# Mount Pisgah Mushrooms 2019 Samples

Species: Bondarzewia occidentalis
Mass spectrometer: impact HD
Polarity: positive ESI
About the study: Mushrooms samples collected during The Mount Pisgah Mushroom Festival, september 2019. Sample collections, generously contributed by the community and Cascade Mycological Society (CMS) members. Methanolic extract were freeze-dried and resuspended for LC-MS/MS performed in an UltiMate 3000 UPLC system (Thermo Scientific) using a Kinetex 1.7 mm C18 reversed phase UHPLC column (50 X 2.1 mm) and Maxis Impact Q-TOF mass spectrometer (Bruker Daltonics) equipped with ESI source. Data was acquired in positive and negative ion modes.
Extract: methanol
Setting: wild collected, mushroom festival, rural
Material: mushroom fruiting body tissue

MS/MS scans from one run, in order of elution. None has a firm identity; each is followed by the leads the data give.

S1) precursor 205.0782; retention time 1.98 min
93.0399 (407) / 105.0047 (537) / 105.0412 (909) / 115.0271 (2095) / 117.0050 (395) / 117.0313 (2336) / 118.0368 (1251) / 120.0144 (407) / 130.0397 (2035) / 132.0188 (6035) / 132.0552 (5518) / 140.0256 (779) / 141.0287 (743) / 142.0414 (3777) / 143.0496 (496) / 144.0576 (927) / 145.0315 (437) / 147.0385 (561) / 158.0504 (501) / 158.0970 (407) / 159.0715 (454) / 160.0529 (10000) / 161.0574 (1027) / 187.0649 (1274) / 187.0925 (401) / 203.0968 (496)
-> No confident formula. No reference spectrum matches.

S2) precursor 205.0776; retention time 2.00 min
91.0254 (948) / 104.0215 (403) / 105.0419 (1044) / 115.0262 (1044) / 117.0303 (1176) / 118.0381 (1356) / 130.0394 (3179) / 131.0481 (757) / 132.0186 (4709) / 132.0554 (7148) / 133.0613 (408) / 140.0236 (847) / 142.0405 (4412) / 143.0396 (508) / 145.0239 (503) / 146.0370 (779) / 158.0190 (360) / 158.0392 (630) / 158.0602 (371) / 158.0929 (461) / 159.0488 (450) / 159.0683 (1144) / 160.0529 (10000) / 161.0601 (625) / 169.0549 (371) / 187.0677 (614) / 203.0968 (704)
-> No confident formula. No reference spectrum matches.

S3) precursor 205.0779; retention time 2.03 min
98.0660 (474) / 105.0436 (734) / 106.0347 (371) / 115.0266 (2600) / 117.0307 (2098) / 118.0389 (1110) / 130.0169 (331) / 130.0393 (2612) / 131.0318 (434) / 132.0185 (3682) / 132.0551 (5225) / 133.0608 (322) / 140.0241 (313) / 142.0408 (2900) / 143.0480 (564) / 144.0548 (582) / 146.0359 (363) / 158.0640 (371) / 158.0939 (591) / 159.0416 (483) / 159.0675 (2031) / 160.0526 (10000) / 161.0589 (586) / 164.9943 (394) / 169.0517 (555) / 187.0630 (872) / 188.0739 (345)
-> No confident formula. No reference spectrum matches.

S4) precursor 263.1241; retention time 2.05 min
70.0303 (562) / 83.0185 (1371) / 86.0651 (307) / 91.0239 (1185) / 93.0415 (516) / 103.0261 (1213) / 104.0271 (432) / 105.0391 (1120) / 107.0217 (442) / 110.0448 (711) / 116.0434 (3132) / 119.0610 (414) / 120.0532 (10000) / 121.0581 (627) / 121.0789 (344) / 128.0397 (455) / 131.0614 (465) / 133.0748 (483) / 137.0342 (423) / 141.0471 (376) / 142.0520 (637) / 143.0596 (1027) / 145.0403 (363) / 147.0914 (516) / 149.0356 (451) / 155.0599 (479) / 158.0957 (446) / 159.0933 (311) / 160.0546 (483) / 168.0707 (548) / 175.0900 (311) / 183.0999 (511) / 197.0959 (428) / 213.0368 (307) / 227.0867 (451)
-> By mass alone: 143.0596 C9H7N2+. No confident formula. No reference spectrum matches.

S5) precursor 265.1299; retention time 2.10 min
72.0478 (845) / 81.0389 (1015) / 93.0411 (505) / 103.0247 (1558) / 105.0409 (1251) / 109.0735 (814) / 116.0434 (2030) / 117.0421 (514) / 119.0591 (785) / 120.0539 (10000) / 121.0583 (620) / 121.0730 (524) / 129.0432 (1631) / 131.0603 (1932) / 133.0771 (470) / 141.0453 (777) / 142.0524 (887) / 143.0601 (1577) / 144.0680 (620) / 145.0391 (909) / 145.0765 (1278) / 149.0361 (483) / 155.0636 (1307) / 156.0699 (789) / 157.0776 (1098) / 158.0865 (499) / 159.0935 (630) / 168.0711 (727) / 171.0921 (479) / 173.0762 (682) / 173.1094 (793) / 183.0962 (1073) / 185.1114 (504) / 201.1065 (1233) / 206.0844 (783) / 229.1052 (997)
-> Ion formula probably C12H17N4O3+. A better scan would help confirm this.
Peak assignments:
- m/z 171.0921 C11H11N2+ (loss of CH6N2O3)
- m/z 145.0765 C9H9N2+
- m/z 145.0391 C8H5N2O+
- m/z 143.0601 C9H7N2+
- m/z 141.0453 C9H5N2+
- m/z 131.0603 C8H7N2+

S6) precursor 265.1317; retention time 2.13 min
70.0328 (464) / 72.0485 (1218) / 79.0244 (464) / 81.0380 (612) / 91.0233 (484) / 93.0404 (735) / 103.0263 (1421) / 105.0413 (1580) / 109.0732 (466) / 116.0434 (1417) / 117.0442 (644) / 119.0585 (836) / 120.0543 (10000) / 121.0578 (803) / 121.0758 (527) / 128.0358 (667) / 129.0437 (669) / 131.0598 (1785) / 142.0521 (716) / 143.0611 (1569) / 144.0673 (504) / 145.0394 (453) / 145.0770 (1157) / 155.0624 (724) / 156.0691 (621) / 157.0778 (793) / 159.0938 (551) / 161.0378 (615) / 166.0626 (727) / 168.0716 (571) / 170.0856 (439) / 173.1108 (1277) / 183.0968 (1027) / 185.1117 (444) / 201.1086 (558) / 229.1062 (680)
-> Ion formula probably C12H17N4O3+. A better scan would help confirm this.

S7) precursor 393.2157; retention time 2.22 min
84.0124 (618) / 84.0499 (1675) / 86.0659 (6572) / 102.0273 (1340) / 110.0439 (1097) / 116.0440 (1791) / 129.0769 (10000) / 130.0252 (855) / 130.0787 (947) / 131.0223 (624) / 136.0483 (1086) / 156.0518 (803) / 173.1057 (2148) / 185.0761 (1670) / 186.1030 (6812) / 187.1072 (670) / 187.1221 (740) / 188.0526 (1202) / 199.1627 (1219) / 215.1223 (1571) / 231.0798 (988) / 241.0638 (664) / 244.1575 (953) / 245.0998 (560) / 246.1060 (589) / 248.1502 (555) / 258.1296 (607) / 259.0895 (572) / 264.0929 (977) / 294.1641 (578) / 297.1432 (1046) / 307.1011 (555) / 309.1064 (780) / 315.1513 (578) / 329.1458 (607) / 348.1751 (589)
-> Ion formula probably C20H25N8O+.
Peak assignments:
- m/z 248.1502 C12H18N5O+
- m/z 187.1221 C12H15N2+
- m/z 186.1030 C11H12N3+
- m/z 129.0769 C4H9N4O+

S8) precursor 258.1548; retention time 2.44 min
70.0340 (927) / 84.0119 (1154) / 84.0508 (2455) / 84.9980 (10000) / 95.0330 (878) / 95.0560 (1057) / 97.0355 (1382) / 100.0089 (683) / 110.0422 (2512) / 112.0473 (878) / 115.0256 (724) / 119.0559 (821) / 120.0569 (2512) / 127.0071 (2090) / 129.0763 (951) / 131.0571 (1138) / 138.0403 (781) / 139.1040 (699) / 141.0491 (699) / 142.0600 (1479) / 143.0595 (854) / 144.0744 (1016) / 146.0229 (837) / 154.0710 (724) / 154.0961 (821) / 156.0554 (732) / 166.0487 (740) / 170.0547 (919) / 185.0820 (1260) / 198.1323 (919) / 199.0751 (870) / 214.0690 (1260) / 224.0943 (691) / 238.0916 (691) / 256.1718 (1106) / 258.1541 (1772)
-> No confident formula. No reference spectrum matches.

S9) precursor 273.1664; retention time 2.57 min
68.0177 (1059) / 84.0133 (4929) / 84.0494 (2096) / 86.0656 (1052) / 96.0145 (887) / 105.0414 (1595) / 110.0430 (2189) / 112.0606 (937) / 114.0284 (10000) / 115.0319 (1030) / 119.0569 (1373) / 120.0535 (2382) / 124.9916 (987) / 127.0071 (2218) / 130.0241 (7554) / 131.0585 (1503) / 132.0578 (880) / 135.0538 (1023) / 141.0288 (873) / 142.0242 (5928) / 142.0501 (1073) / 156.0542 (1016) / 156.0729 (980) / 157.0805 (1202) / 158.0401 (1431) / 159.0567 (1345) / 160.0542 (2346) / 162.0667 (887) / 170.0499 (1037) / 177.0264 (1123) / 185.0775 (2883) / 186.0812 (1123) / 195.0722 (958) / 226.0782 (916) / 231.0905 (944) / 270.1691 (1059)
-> No confident formula. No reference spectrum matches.

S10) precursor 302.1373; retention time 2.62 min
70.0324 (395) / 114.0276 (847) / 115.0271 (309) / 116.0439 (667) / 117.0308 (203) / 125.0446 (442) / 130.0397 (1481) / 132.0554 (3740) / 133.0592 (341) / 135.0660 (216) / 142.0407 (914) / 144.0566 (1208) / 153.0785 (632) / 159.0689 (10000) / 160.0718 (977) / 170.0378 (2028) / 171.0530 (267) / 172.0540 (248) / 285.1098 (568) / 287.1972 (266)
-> By mass alone: 132.0554 C7H6N3+, 130.0397 C7H4N3+. No confident formula. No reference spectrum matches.

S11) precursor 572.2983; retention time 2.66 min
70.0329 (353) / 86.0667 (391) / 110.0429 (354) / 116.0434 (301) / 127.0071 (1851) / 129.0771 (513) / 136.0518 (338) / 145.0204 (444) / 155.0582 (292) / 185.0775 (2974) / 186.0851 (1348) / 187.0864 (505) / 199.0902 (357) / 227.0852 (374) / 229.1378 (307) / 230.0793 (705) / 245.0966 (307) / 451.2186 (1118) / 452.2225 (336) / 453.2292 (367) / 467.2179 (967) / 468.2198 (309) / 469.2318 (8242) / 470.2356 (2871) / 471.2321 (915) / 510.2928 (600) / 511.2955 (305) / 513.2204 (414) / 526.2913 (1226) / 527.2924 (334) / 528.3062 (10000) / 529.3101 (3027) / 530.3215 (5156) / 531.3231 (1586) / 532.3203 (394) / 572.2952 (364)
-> Mass differences fit CO2 to 528.3062, CH2O2 to 526.2913. No confident formula. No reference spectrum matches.

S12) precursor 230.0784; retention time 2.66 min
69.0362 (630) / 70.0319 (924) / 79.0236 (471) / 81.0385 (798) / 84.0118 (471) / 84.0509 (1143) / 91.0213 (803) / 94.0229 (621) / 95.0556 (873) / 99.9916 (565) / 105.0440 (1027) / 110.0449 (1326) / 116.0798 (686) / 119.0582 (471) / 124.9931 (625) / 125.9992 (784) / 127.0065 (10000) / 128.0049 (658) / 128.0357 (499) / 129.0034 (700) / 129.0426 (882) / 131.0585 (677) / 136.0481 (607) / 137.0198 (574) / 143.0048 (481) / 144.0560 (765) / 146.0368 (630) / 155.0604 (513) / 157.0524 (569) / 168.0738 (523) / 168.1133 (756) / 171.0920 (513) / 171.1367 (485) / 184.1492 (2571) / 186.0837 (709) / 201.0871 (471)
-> By mass alone: 105.0440 C6H5N2+. No confident formula. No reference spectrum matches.

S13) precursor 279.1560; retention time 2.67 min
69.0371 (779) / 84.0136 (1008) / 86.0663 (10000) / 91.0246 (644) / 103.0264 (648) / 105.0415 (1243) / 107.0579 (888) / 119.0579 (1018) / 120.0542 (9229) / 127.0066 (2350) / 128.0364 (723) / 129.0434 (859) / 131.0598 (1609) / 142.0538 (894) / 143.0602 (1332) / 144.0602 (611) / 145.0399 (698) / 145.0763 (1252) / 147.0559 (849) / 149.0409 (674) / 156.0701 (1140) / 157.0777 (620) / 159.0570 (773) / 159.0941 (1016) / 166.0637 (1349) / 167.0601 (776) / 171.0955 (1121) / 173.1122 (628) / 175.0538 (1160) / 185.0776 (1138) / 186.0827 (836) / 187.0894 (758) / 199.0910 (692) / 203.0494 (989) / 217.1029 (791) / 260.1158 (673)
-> By mass alone: 143.0602 C9H7N2+, 131.0598 C8H7N2+. No confident formula. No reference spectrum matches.

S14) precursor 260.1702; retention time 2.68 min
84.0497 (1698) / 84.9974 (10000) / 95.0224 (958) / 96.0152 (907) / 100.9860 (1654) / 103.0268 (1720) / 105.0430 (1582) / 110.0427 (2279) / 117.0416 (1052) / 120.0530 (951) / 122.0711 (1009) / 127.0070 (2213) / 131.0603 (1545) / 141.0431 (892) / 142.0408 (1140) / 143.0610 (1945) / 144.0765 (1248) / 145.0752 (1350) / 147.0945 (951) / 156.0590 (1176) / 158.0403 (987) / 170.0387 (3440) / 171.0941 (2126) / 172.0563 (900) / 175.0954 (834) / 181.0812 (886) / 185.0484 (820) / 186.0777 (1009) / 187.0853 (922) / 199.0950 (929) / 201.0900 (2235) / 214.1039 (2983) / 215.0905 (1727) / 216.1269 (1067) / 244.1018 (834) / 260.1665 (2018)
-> By mass alone: 144.0765 C5H10N3O2+. No confident formula. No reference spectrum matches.

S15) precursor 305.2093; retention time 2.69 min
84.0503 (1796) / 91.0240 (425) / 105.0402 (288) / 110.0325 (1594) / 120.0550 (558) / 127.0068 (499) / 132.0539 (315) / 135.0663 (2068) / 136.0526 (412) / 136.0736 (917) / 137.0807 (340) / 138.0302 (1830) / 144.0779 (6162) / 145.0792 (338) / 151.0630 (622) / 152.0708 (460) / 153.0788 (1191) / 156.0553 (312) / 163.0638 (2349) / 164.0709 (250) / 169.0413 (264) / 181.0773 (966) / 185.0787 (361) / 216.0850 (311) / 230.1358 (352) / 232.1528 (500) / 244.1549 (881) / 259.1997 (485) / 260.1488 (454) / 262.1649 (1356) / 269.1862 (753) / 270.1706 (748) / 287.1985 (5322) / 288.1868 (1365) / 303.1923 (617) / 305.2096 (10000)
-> Mass differences fit H2O to 287.1985, H2O + NH3 to 270.1706. By mass alone: 120.0550 C6H6N3+. No confident formula. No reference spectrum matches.

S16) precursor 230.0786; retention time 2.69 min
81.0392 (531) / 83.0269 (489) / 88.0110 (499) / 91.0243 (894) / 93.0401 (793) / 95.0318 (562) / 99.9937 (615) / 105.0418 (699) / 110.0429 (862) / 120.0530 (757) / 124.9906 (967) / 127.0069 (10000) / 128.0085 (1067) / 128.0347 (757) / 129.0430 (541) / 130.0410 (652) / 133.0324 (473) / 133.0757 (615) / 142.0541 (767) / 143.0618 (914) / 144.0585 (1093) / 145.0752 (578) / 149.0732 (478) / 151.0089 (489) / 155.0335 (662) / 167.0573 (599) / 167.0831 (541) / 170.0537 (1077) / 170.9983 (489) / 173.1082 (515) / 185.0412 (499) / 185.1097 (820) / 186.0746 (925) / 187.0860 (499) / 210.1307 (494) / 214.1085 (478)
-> By mass alone: 128.0347 C5H6NO3+. No confident formula. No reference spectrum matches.
